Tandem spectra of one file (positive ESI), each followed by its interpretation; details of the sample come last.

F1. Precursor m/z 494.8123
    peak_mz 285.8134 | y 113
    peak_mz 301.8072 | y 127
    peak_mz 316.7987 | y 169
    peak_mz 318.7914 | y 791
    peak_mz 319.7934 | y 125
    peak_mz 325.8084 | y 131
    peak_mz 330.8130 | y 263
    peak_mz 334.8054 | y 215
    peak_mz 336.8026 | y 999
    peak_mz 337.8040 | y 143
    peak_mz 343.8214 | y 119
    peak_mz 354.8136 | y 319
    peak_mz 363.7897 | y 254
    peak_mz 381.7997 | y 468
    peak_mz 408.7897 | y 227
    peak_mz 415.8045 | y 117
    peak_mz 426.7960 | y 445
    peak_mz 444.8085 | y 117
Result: Reads as inorganic or metal-containing ion. tR 11.0 min.

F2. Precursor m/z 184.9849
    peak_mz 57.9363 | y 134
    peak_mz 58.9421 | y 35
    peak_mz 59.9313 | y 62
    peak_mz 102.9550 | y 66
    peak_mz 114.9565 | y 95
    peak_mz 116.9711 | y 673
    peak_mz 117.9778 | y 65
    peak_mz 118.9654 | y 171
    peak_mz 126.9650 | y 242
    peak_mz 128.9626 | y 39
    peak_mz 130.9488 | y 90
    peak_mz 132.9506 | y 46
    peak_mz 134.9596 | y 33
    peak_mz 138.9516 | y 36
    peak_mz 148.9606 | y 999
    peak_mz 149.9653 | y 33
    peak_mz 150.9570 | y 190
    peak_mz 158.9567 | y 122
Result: Reads as inorganic or metal-containing ion. tR 10.7 min.

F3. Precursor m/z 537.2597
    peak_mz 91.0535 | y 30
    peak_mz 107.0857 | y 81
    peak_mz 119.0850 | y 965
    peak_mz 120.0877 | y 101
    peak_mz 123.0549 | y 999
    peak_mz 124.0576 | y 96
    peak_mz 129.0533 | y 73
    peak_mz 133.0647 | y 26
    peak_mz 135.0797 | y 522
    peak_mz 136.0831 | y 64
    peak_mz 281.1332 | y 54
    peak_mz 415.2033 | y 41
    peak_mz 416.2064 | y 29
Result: Fragments with one fitting formula: 119.0850 C9H11+, 107.0857 C8H11+. Formula: undetermined. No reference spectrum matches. tR 5.8 min.

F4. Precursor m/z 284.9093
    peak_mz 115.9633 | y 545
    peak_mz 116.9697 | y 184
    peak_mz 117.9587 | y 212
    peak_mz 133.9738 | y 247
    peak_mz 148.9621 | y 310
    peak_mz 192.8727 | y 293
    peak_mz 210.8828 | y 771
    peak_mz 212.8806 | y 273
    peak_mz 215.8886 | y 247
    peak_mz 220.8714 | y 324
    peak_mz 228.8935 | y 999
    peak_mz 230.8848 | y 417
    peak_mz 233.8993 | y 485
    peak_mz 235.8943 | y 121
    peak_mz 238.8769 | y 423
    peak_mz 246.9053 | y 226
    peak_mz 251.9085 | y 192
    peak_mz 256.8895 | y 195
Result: Reads as inorganic or metal-containing ion. tR 10.8 min.

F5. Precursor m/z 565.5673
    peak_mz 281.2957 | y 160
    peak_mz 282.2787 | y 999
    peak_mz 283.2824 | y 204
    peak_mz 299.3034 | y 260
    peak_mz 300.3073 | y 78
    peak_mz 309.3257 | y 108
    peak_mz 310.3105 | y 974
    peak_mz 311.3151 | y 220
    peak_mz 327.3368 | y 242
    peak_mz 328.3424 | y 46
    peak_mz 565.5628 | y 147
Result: [M+H]+ of C36H72N2O2; probably N-[2-(hexadecanoylamino)ethyl]octadecanamide, CCCCCCCCCCCCCCCCCC(=O)NCCNC(=O)CCCCCCCCCCCCCCC or a near isomer. Class: Fatty Acyls. tR 9.4 min.
Fragment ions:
- 281.2957 C18H37N2+
- 282.2787 C18H36NO+
- 299.3034 C18H39N2O+
- 309.3257 C20H41N2+
- 310.3105 C20H40NO+
- 327.3368 C20H43N2O+
- 565.5628 C36H73N2O2+ precursor
Chance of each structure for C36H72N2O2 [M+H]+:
- 0.73 N-[2-(hexadecanoylamino)ethyl]octadecanamide, CCCCCCCCCCCCCCCCCC(=O)NCCNC(=O)CCCCCCCCCCCCCCC
- 0.27 other

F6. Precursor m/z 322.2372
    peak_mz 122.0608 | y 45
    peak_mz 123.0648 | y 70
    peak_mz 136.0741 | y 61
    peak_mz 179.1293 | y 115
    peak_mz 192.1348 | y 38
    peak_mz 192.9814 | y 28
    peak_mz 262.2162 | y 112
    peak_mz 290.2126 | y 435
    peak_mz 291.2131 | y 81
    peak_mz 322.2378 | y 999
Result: [M+H]+ of C19H31NO3; a weak lead is methyl 12-(5-hydroxy-6-methyl-2-pyridinyl)dodecanoate, COC(=O)CCCCCCCCCCCc1ccc(O)c(C)n1 or something close to it. tR 4.8 min.
Fragment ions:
- 122.0608 C7H8NO+
- 179.1293 C11H17NO+•
- 262.2162 C17H28NO+ (C2H4O2 lost)
- 290.2126 C18H28NO2+ (CH4O lost)
- 322.2378 C19H32NO3+ precursor
Chance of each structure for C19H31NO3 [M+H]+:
- 0.27 methyl 12-(5-hydroxy-6-methyl-2-pyridinyl)dodecanoate, COC(=O)CCCCCCCCCCCc1ccc(O)c(C)n1
- 0.73 other

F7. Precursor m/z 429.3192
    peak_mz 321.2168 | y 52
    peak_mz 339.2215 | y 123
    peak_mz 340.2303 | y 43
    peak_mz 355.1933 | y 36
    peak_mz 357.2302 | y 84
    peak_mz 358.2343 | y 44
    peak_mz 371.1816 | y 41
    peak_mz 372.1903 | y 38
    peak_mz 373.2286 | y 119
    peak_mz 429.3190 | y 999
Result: Best ion formula, uncertain: C24H45O6+. A better scan would help confirm this. tR 7.3 min.

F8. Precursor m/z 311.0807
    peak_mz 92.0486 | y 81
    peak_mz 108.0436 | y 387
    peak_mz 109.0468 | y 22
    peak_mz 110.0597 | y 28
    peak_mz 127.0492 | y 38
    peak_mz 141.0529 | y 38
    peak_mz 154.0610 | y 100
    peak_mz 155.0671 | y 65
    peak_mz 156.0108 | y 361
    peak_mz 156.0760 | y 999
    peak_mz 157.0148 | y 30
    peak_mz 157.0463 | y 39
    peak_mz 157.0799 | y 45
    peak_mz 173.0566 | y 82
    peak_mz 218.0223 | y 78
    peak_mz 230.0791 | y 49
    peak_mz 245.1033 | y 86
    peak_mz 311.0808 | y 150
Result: Likely Sulfadimethoxine, COc1cc(NS(=O)(=O)c2ccc(N)cc2)nc(OC)n1 (C12H14N4O4S, [M+H]+). Class: Benzene and substituted derivatives. tR 3.9 min.
Fragment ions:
- 92.0486 C6H6N+
- 108.0436 C6H6NO+
- 154.0610 C6H8N3O2+ (C6H7NO2S lost)
- 156.0108 C6H6NO2S+ (C6H9N3O2 lost)
- 156.0760 C6H10N3O2+ (C6H5NO2S lost)
- 173.0566 C6H9N2O4+ (C6H6N2S lost)
- 218.0223 C6H8N3O4S+ (C6H7N lost)
- 245.1033 C12H13N4O2+ (H2O2S lost)
- 311.0808 C12H15N4O4S+ precursor
Chance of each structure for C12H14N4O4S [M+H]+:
- 0.79 Sulfadimethoxine, COc1cc(NS(=O)(=O)c2ccc(N)cc2)nc(OC)n1
- 0.09 sulphamoprine, COc1cc(OC)nc(NS(=O)(=O)c2ccc(N)cc2)n1
- 0.05 Sulfadoxine, COc1ncnc(NS(=O)(=O)c2ccc(N)cc2)c1OC
- 0.07 other

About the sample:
Mass spectrometer: impact
Study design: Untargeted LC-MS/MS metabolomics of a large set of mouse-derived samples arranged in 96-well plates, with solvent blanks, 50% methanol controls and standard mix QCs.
Run details: method: C18 RP-UHPLC, Bruker Maxis Impact, positive mode LC-MS/MS; run type: blank
